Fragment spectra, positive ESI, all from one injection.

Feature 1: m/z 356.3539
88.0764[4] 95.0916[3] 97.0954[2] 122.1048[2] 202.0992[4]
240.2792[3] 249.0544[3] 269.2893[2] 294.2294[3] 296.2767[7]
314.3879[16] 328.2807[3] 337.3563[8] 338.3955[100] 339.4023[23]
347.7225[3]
Best ion formula, uncertain: C22H46NO2+. Much of the strong signal is not assigned to this ion. tR 17.3 min.

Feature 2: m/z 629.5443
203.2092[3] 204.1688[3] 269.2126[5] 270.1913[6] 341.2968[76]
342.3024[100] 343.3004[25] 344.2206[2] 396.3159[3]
Best ion formula, uncertain: C41H71O4+. What was isolated is the M+2 isotope of that ion. tR 17.3 min.

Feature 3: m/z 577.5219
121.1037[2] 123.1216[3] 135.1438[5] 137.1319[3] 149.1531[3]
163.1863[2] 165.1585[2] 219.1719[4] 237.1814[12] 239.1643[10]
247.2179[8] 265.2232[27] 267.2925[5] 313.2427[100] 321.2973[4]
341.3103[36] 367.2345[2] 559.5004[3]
Best ion formula, uncertain: C37H69O4+. This scan alone may not settle the call. Much of the strong signal is not assigned to this ion. tR 17.5 min.

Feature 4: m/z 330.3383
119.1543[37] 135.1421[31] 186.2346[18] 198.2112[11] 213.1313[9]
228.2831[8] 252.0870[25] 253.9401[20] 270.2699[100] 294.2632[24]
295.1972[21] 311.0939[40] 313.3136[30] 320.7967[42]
Best ion formula, uncertain: C20H44NO2+. Much of the strong signal is not assigned to this ion. tR 17.5 min.

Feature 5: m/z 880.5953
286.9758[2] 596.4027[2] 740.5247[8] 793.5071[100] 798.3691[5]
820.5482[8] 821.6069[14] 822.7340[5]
Best ion formula, uncertain: C45H87NO13P+. tR 17.5 min.

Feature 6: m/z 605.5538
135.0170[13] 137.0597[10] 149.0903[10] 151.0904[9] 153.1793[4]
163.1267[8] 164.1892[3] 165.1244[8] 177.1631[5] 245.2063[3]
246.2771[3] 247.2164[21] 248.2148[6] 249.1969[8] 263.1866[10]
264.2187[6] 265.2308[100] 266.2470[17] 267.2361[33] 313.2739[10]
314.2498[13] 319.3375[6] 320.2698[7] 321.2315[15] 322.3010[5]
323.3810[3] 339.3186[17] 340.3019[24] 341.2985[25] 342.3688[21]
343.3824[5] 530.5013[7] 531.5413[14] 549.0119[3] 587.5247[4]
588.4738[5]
The ion is C39H73O4+. This scan alone may not settle the call. Much of the strong signal is not assigned to this ion. tR 17.7 min.

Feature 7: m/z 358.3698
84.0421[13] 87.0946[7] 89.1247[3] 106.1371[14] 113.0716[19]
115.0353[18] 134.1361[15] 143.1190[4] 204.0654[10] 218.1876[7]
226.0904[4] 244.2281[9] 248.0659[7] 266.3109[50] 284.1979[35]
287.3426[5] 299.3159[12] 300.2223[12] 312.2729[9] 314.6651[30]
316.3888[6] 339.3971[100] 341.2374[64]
Best ion formula, uncertain: C22H48NO2+. tR 17.7 min.

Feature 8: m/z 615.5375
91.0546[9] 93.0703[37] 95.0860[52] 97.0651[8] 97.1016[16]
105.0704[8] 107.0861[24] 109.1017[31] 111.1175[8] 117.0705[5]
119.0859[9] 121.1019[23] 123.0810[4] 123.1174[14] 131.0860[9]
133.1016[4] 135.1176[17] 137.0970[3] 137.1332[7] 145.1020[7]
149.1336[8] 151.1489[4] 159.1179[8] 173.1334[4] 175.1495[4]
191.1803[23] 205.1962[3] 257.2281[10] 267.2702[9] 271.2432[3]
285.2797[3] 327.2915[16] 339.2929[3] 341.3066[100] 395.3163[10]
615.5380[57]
Best ion formula, uncertain: C40H71O4+. Likely class: Glycerolipids. (p = 0.87). tR 17.7 min.
Assigned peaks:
  m/z 91.0546 C7H7+
  m/z 93.0703 C7H9+
  m/z 95.0860 C7H11+
  m/z 97.0651 C6H9O+
  m/z 97.1016 C7H13+
  m/z 105.0704 C8H9+
  m/z 107.0861 C8H11+
  m/z 109.1017 C8H13+
  m/z 111.1175 C8H15+
  m/z 117.0705 C9H9+
  m/z 119.0859 C9H11+
  m/z 121.1019 C9H13+
  m/z 123.1174 C9H15+
  m/z 131.0860 C10H11+
  m/z 133.1016 C10H13+
  m/z 135.1176 C10H15+
  m/z 137.1332 C10H17+
  m/z 145.1020 C11H13+
  m/z 149.1336 C11H17+
  m/z 151.1489 C11H19+
  m/z 159.1179 C12H15+
  m/z 173.1334 C13H17+
  m/z 191.1803 C14H23+
  m/z 257.2281 C19H29+
  m/z 267.2702 C18H35O+
  m/z 327.2915 C20H39O3+
  m/z 341.3066 C21H41O3+
  m/z 395.3163 C24H43O4+
  m/z 615.5380 C40H71O4+ (precursor)

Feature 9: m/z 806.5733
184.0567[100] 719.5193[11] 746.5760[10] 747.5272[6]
Best ion formula, uncertain: C46H81NO8P+. tR 17.8 min.

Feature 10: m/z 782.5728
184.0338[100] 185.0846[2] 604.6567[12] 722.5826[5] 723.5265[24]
Best ion formula, uncertain: C44H81NO8P+. This scan alone may not settle the call. tR 17.8 min.

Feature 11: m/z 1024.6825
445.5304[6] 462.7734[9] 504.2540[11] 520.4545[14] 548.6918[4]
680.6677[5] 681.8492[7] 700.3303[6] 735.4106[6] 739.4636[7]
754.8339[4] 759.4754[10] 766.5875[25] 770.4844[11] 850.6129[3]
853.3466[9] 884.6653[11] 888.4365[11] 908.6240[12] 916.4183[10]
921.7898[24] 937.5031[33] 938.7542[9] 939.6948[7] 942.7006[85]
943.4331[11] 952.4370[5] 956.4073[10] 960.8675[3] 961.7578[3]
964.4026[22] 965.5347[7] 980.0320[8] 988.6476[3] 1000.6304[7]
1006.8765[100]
Best ion formula, uncertain: C52H98NO18+. This scan alone may not settle the call. Much of the strong signal is not assigned to this ion. tR 17.9 min.

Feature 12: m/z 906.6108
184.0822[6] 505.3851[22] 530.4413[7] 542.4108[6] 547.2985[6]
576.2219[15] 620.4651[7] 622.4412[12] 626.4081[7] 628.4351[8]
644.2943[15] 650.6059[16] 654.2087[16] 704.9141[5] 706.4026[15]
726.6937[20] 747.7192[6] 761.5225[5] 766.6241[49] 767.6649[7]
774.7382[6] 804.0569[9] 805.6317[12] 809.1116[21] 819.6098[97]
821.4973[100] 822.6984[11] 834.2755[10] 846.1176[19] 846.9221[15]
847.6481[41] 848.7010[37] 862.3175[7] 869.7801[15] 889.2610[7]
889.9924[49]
Best ion formula, uncertain: C47H89NO13P+. tR 17.9 min.

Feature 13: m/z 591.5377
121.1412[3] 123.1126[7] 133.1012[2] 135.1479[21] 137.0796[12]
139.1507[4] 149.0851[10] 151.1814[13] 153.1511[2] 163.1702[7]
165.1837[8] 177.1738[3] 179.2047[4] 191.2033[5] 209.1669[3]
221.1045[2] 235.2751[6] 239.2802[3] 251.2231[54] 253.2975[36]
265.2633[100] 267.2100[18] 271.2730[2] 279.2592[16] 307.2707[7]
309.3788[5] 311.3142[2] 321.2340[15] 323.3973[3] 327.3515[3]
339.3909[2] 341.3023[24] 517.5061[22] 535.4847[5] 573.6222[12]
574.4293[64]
Best ion formula, uncertain: C38H71O4+. This scan alone may not settle the call. Much of the strong signal is not assigned to this ion. tR 18.0 min.

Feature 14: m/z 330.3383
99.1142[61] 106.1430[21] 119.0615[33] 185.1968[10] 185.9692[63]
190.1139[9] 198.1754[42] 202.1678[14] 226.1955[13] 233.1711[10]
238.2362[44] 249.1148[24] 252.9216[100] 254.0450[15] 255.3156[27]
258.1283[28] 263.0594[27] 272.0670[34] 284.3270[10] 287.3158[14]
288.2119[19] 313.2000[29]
Best ion formula, uncertain: C20H44NO2+. Much of the strong signal is not assigned to this ion. tR 18.0 min.

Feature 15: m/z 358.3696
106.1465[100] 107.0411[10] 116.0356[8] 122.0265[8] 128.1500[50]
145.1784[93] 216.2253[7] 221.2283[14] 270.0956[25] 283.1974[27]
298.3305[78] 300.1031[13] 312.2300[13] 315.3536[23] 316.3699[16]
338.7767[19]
Best ion formula, uncertain: C22H48NO2+. tR 18.0 min.

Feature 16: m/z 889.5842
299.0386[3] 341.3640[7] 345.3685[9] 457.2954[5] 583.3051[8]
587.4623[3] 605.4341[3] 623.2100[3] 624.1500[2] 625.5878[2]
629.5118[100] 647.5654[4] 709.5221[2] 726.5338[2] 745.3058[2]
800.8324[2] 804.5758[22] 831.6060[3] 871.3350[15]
Best ion formula, uncertain: C47H86O13P+. This scan alone may not settle the call. tR 18.0 min.

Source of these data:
Source: Homo sapiens
MS platform: LTQ Orbitrap Velos
Sample metadata: time: 48 h; treatment: viral protein ORF3a plasmid; strain: HEK293T; material: cells
Dataset: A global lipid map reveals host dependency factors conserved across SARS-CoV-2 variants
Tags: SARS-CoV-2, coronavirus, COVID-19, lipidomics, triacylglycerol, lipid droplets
